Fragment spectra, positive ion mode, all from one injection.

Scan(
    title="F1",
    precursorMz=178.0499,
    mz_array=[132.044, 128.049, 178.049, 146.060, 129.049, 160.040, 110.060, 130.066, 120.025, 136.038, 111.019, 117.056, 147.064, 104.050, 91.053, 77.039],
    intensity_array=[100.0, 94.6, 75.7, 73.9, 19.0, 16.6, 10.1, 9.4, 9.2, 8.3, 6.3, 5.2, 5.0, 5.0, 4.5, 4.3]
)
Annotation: Ion C9H8NO3+, likely [M+H]+ of C9H7NO3; structure open. RT = 2.9 min

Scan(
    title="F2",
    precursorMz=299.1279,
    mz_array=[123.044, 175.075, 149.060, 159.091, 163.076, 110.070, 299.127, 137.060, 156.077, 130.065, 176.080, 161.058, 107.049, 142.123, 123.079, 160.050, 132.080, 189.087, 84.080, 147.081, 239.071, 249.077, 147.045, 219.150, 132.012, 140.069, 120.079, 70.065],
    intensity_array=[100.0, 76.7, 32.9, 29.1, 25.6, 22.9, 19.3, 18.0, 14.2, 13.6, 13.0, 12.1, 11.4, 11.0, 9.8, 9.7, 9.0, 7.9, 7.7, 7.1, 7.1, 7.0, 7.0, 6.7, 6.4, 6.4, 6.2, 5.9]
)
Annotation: Best ion formula, uncertain: C18H19O4+. (p = 0.78). RT = 3.1 min.
Candidates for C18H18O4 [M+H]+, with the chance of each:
- 2',4'-Dihydroxy-3,7':4,8'-diepoxylign-7-ene, CC=Cc1ccc2c(c1)OC(c1ccc(O)cc1O)C(C)O2 (0.05)
- CC=COc1ccc2c(c1)OC(c1ccc(O)cc1O)CC2 (0.04)
- CC=COc1ccc(C2CCc3ccc(O)cc3O2)c(O)c1 (0.03)
- not listed (0.88)
Fragment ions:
- 299.127 = C18H19O4+ precursor
- 239.071 = C15H11O3+ loss of C3H8O
- 175.075 = C11H11O2+
- 163.076 = C10H11O2+
- 161.058 = C10H9O2+
- 149.060 = C9H9O2+
- 147.081 = C10H11O+
- 147.045 = C9H7O2+
- 137.060 = C8H9O2+
- 123.044 = C7H7O2+
- 107.049 = C7H7O+

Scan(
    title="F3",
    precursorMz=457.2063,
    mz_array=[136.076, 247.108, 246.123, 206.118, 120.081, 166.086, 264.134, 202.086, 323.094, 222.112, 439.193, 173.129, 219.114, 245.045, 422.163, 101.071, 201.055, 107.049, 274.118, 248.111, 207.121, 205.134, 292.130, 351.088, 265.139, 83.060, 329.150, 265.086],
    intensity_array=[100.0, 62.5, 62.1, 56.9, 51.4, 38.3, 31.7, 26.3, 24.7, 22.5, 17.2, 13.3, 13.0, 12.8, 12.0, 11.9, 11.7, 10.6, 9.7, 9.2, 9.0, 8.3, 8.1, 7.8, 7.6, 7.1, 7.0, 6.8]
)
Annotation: Likely Gln-Tyr-Phe, NC(=O)CCC(N)C(=O)NC(Cc1ccc(O)cc1)C(=O)NC(Cc1ccccc1)C(=O)O or a close isomer (C23H28N4O6, [M+H]+). Class: Polypeptides. (p = 0.76). RT = 3.1 min.
Candidates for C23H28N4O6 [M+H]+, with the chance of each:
- Gln-Tyr-Phe, NC(=O)CCC(N)C(=O)NC(Cc1ccc(O)cc1)C(=O)NC(Cc1ccccc1)C(=O)O (0.76)
- not listed (0.24)
Fragment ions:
- 439.193 = C23H27N4O5+ loss of H2O
- 329.150 = C18H21N2O4+
- 274.118 = C14H16N3O3+
- 265.086 = C17H13O3+
- 264.134 = C13H18N3O3+
- 246.123 = C13H16N3O2+
- 222.112 = C12H16NO3+
- 206.118 = C12H16NO2+
- 205.134 = C12H17N2O+
- 202.086 = C12H12NO2+
- 201.055 = C12H9O3+
- 173.129 = C8H17N2O2+
- 166.086 = C9H12NO2+
- 136.076 = C8H10NO+
- 120.081 = C8H10N+
- 107.049 = C7H7O+
- 101.071 = C4H9N2O+
- 83.060 = C4H7N2+

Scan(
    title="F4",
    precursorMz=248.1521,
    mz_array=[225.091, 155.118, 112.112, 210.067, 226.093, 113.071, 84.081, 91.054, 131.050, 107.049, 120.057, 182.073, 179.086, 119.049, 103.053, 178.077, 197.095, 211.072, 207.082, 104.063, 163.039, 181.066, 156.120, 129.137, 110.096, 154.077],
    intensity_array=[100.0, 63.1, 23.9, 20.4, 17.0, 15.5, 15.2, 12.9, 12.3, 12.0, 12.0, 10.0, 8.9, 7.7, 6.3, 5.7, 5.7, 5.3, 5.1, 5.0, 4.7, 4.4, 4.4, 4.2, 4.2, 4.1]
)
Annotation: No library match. No confident formula. Fragments with one fitting formula: 113.071 C5H9N2O+, 112.112 C7H14N+, 84.081 C5H10N+. Possible markers: 84.081 (lysine or pipecolate immonium). RT = 3.1 min

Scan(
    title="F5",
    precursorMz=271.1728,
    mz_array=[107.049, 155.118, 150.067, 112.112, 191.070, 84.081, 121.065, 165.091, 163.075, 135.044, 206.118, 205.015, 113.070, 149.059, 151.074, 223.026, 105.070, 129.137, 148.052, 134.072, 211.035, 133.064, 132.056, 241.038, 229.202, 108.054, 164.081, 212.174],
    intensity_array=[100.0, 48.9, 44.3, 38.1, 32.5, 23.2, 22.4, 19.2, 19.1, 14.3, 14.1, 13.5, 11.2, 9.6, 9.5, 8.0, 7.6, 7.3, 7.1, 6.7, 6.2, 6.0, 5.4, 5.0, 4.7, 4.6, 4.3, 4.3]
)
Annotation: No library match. No confident formula. Fragments with one fitting formula: 129.137 C7H17N2+, 112.112 C7H14N+, 84.081 C5H10N+. Possible markers: 84.081 (lysine or pipecolate immonium). RT = 3.1 min

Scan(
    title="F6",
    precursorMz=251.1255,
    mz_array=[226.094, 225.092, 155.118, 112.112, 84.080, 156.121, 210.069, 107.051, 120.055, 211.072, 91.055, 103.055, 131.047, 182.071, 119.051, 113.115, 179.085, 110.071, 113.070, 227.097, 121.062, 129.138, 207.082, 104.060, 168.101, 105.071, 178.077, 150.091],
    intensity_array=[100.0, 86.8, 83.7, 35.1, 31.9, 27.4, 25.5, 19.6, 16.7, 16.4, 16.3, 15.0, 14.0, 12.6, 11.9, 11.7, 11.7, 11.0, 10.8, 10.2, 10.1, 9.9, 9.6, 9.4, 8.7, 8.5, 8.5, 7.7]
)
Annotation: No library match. No confident formula. Fragments with one fitting formula: 129.138 C7H17N2+, 112.112 C7H14N+, 84.080 C5H10N+. Possible markers: 84.080 (lysine or pipecolate immonium). RT = 3.1 min

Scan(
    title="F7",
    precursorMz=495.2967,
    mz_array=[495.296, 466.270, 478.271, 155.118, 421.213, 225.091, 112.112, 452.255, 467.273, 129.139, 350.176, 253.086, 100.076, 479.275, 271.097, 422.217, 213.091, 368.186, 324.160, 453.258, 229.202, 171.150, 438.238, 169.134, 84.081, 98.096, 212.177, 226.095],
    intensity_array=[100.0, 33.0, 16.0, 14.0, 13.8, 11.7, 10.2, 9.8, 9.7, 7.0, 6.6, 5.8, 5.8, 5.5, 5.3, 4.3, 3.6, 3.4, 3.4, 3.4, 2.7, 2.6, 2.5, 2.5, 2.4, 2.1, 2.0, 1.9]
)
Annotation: Ion C28H39N4O4+, likely [M+H]+ of C28H38N4O4; structure open. Class: Macrolactams. (p = 0.77). RT = 3.1 min.
Candidates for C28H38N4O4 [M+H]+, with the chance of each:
- O=C1CC2NCCCNCCCCN(CCCN1)C(=O)CCc1ccc(O)c(c1)Oc1ccc2cc1 (in silico) (0.17)
- not listed (0.83)
Fragment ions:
- 495.296 = C28H39N4O4+ precursor
- 478.271 = C28H36N3O4+ loss of NH3
- 466.270 = C27H36N3O4+ loss of CH3N
- 452.255 = C26H34N3O4+ loss of C2H5N
- 438.238 = C25H32N3O4+ loss of C3H7N
- 421.213 = C25H29N2O4+ loss of C3H10N2
- 350.176 = C22H24NO3+
- 324.160 = C20H22NO3+
- 253.086 = C16H13O3+
- 229.202 = C11H25N4O+
- 225.091 = C15H13O2+
- 213.091 = C14H13O2+
- 171.150 = C9H19N2O+
- 169.134 = C9H17N2O+
- 155.118 = C8H15N2O+
- 129.139 = C7H17N2+
- 112.112 = C7H14N+
- 100.076 = C5H10NO+
- 98.096 = C6H12N+
- 84.081 = C5H10N+

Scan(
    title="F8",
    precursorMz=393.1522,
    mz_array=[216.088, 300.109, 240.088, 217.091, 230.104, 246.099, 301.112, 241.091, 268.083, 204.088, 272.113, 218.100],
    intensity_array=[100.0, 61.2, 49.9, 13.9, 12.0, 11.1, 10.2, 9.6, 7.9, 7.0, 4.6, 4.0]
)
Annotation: [M+H]+ of C16H20N6O6; best candidate, uncertain: COC(=O)NC(C(=O)OC)C(O)Cc1c(C)nc2n(C)c3nc[nH]c3c(=O)n12. Class: Carboxylic acids and derivatives. (p = 0.66). RT = 3.0 min.
Candidates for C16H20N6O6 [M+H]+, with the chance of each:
- COC(=O)NC(C(=O)OC)C(O)Cc1c(C)nc2n(C)c3nc[nH]c3c(=O)n12 (0.66)
- COC(=O)NC(CC(O)c1c(C)nc2n(C)c3nc[nH]c3c(=O)n12)C(=O)OC (in silico) (0.03)
- not listed (0.31)
Fragment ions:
- 300.109 = C14H14N5O3+ loss of C2H7NO3
- 240.088 = C12H10N5O+

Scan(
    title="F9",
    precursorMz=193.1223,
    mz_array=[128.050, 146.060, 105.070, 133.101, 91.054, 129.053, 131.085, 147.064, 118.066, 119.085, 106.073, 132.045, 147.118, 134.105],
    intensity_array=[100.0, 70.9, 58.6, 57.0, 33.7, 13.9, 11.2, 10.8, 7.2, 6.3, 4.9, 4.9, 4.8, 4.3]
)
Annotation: Composition C12H17O2+; not identified further. Much of the strong signal is not assigned to this ion. RT = 3.1 min

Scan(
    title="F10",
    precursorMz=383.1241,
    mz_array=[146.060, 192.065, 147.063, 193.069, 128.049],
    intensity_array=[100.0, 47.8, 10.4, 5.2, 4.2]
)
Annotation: Best ion formula, uncertain: C14H27N2O6S2+. Class: Carboxylic acids and derivatives. (p = 0.71). RT = 2.9 min.
Fragment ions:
- 192.065 = C10H10NO3+
- 146.060 = C9H8NO+
- 128.049 = C9H6N+

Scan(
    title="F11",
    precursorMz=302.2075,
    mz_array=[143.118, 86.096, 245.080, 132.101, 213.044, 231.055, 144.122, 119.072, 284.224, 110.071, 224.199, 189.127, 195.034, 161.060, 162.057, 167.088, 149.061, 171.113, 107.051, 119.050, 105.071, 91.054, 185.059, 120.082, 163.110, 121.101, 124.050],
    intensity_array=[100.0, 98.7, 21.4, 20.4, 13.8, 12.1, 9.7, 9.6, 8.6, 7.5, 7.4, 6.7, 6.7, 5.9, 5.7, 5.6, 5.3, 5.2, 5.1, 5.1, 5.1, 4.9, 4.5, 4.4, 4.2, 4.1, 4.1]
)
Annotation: Best ion formula, uncertain: C14H28N3O4+. (p = 0.88). RT = 3.2 min.
Fragment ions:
- 189.127 = C13H17O+
- 171.113 = C8H15N2O2+
- 163.110 = C11H15O+
- 161.060 = C10H9O2+
- 143.118 = C7H15N2O+
- 132.101 = C6H14NO2+
- 124.050 = C5H6N3O+
- 121.101 = C9H13+
- 119.050 = C8H7O+
- 110.071 = C5H8N3+
- 105.071 = C8H9+
- 91.054 = C7H7+
- 86.096 = C5H12N+

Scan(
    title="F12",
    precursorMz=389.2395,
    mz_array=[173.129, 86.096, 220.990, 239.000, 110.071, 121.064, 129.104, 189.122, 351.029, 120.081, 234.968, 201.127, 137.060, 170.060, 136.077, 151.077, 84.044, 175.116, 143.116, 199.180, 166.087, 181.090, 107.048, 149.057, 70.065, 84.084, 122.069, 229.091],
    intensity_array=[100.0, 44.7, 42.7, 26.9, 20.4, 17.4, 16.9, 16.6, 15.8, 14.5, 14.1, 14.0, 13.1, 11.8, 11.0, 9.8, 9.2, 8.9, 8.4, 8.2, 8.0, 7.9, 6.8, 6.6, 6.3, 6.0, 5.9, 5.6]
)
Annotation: Best ion formula, uncertain: C17H33N4O6+. (p = 0.69). RT = 3.1 min.
Fragment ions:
- 229.091 = C8H13N4O4+
- 201.127 = C14H17O+
- 199.180 = C11H23N2O+
- 189.122 = C8H17N2O3+
- 181.090 = C4H13N4O4+
- 175.116 = C6H15N4O2+
- 173.129 = C8H17N2O2+
- 170.060 = C11H8NO+
- 166.087 = C9H12NO2+
- 143.116 = C7H15N2O+
- 137.060 = C8H9O2+
- 136.077 = C8H10NO+
- 121.064 = C8H9O+
- 120.081 = C8H10N+
- 110.071 = C5H8N3+
- 107.048 = C7H7O+
- 86.096 = C5H12N+
- 84.044 = C4H6NO+
- 70.065 = C4H8N+

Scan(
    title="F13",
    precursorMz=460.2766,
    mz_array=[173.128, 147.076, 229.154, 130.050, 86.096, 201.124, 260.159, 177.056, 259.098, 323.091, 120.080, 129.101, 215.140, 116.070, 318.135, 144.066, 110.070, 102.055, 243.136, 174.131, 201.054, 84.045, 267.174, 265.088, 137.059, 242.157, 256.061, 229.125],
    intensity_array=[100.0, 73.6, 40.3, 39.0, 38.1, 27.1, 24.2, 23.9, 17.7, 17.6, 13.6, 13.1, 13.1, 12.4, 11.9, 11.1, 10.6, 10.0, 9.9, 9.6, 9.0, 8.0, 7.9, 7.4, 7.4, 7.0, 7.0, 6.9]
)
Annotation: Ion C20H38N5O7+, likely [M+H]+ of C20H37N5O7; structure open. (p = 0.86). RT = 3.0 min.
Fragment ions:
- 260.159 = C11H22N3O4+
- 243.136 = C16H19O2+
- 229.154 = C11H21N2O3+
- 201.124 = C9H17N2O3+
- 201.054 = C12H9O3+
- 173.128 = C8H17N2O2+
- 147.076 = C5H11N2O3+
- 144.066 = C6H10NO3+
- 137.059 = C8H9O2+
- 130.050 = C5H8NO3+
- 129.101 = C6H13N2O+
- 120.080 = C8H10N+
- 116.070 = C5H10NO2+
- 110.070 = C5H8N3+
- 102.055 = C4H8NO2+
- 86.096 = C5H12N+
- 84.045 = C4H6NO+

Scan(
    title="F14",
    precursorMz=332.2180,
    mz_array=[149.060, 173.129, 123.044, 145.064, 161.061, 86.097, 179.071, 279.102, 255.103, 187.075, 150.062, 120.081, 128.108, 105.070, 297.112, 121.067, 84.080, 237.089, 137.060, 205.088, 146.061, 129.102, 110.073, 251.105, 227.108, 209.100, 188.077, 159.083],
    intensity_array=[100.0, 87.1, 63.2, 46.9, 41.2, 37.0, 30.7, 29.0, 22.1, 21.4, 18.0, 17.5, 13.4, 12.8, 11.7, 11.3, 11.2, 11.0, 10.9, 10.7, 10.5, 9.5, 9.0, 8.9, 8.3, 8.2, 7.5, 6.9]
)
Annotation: Ion C15H30N3O5+, likely [M+H]+ of C15H29N3O5; structure open. This scan alone may not settle the call. (p = 0.84). RT = 3.2 min.
Fragment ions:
- 179.071 = C10H11O3+
- 173.129 = C8H17N2O2+
- 161.061 = C10H9O2+
- 149.060 = C9H9O2+
- 145.064 = C10H9O+
- 137.060 = C8H9O2+
- 129.102 = C6H13N2O+
- 123.044 = C7H7O2+
- 120.081 = C8H10N+
- 105.070 = C8H9+
- 86.097 = C5H12N+
- 84.080 = C5H10N+

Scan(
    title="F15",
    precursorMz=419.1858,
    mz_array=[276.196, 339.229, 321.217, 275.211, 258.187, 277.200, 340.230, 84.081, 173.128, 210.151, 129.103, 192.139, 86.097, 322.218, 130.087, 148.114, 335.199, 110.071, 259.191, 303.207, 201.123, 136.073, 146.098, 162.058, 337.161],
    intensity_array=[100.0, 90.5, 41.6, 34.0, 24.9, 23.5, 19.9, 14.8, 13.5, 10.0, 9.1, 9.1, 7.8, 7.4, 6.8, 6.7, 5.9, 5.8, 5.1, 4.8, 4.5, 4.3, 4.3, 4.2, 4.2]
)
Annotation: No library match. No confident formula. Neutral losses: SO3 to 339.229. Fragments with one fitting formula: 86.097 C5H12N+, 84.081 C5H10N+. RT = 3.0 min

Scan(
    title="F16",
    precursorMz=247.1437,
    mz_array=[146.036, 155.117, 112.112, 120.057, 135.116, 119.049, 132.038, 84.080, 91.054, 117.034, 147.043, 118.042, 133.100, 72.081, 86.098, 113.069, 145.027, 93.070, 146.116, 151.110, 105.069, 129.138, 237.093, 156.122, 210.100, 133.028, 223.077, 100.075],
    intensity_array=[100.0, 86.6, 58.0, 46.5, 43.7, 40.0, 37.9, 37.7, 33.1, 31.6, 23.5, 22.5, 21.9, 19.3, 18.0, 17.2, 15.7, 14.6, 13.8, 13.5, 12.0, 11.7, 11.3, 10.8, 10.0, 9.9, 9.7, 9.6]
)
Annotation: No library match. Formula candidates: C14H19N2O2+, score 0.68. Under C14H19N2O2+: assigned ions: 155.117 C8H15N2O+, 151.110 C10H15O+, 147.043 C9H7O2+, 145.027 C9H5O2+, 135.116 C10H15+, 133.100 C10H13+, 133.028 C8H5O2+, 119.049 C8H7O+, 117.034 C8H5O+, 113.069 C5H9N2O+, 112.112 C7H14N+, 105.069 C8H9+, 100.075 C5H10NO+, 93.070 C7H9+, 91.054 C7H7+, 86.098 C5H12N+, 84.080 C5H10N+, 72.081 C4H10N+. RT = 3.2 min

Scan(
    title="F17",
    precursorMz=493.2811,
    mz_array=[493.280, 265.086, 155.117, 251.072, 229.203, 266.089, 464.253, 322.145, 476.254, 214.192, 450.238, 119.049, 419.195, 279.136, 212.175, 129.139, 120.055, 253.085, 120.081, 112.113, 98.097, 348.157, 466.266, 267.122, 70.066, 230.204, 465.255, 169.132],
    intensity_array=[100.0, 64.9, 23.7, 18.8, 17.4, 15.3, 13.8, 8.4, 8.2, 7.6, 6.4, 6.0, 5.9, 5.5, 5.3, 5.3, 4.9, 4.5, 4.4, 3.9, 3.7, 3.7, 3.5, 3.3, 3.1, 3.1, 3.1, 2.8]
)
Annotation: [M+H]+ of C28H36N4O4; a weak lead is O=C1CC2NCCCNCCCCN(CCCN1)C(=O)C1c3c(cccc32)OC1c1ccc(O)cc1 or something close to it. (p = 0.51). RT = 3.2 min.
Candidates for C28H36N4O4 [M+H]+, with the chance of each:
- O=C1C2c3cc(ccc3OC2c2ccc(O)cc2)C2CC(O)=NCCCN1CCCCNCCCN2 (0.27)
- O=C1CC2NCCCNCCCCN(CCCN1)C(=O)C=Cc1ccc(O)c(c1)Oc1ccc2cc1 (0.15)
- O=C1CC2NCCCNCCCCN(CCCN1)C(=O)C1c3c(cccc32)OC1c1ccc(O)cc1 (0.14)
- not listed (0.44)
Fragment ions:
- 493.280 = C28H37N4O4+ precursor
- 476.254 = C28H34N3O4+ loss of NH3
- 466.266 = C27H36N3O4+ loss of HCN
- 464.253 = C27H34N3O4+ loss of CH3N
- 450.238 = C26H32N3O4+ loss of C2H5N
- 419.195 = C25H27N2O4+ loss of C3H10N2
- 348.157 = C22H22NO3+
- 322.145 = C20H20NO3+
- 267.122 = C15H15N4O+
- 265.086 = C17H13O3+
- 253.085 = C16H13O3+
- 229.203 = C11H25N4O+
- 214.192 = C11H24N3O+
- 212.175 = C11H22N3O+
- 169.132 = C9H17N2O+
- 155.117 = C8H15N2O+
- 129.139 = C7H17N2+
- 120.081 = C8H10N+
- 120.055 = C6H6N3+
- 119.049 = C8H7O+
- 112.113 = C7H14N+
- 98.097 = C6H12N+
- 70.066 = C4H8N+

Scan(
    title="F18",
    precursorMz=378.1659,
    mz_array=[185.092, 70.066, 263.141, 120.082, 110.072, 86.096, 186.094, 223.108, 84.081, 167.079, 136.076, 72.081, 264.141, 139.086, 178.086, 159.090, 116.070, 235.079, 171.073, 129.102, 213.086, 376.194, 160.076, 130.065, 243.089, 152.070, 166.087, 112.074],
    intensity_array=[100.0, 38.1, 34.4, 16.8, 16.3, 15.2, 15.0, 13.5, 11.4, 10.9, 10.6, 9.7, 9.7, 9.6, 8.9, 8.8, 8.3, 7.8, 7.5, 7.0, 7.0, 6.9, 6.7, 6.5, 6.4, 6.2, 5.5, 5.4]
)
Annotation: Ion C18H24N3O6+, likely [M+H]+ of C18H23N3O6; structure open. This scan alone may not settle the call. (p = 0.85). RT = 3.0 min.
Candidates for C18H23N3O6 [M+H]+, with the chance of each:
- Asp-Pro-Phe, NC(CC(=O)O)C(=O)N1CCCC1C(=O)NC(Cc1ccccc1)C(=O)O (0.15)
- Asp-Phe-Pro, NC(CC(=O)O)C(=O)NC(Cc1ccccc1)C(=O)N1CCCC1C(=O)O (0.06)
- Pro-Asp-Phe, O=C(O)CC(NC(=O)C1CCCN1)C(=O)NC(Cc1ccccc1)C(=O)O (0.04)
- not listed (0.75)
Fragment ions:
- 243.089 = C17H11N2+
- 213.086 = C9H13N2O4+
- 185.092 = C8H13N2O3+
- 178.086 = C10H12NO2+
- 167.079 = C8H11N2O2+
- 166.087 = C9H12NO2+
- 160.076 = C10H10NO+
- 159.090 = C10H11N2+
- 152.070 = C8H10NO2+
- 139.086 = C7H11N2O+
- 136.076 = C8H10NO+
- 130.065 = C9H8N+
- 129.102 = C6H13N2O+
- 120.082 = C8H10N+
- 116.070 = C5H10NO2+
- 110.072 = C5H8N3+
- 86.096 = C5H12N+
- 84.081 = C5H10N+
- 72.081 = C4H10N+
- 70.066 = C4H8N+

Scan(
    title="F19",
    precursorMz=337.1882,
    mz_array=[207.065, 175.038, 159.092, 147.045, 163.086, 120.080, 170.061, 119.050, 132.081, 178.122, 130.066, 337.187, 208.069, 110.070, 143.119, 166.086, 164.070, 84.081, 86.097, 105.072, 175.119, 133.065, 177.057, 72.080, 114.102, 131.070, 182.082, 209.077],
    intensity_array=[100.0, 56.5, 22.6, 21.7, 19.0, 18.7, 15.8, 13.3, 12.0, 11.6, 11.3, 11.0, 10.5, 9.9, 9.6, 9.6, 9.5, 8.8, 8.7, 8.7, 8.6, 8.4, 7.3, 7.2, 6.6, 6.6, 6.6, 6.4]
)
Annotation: [M+H]+ of C16H24N4O4; a weak lead is Sinapoylagmatine, COc1cc(C=CC(=O)NCCCCN=C(N)N)cc(OC)c1O or something close to it. This scan alone may not settle the call. (p = 0.59). RT = 3.1 min.
Candidates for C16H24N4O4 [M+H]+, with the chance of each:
- Sinapoylagmatine, COc1cc(C=CC(=O)NCCCCN=C(N)N)cc(OC)c1O (0.41)
- not listed (0.59)
Fragment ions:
- 337.187 = C16H25N4O4+ precursor
- 207.065 = C11H11O4+
- 182.082 = C9H12NO3+
- 178.122 = C11H16NO+
- 175.119 = C6H15N4O2+
- 175.038 = C10H7O3+
- 170.061 = C11H8NO+
- 166.086 = C9H12NO2+
- 164.070 = C9H10NO2+
- 163.086 = C9H11N2O+
- 159.092 = C10H11N2+
- 133.065 = C9H9O+
- 132.081 = C9H10N+
- 131.070 = C6H11O3+
- 130.066 = C9H8N+
- 120.080 = C8H10N+
- 119.050 = C8H7O+
- 114.102 = C5H12N3+
- 110.070 = C5H8N3+
- 86.097 = C5H12N+
- 84.081 = C5H10N+
- 72.080 = C4H10N+

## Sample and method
Source: Mus musculus
Acquired on: maXis
Preparation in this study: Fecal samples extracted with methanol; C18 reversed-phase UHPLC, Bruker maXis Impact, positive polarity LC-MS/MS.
Material: feces
Method: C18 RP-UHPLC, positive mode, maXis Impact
Extract: methanol
Dataset: SEED Mouse Fecal
Repository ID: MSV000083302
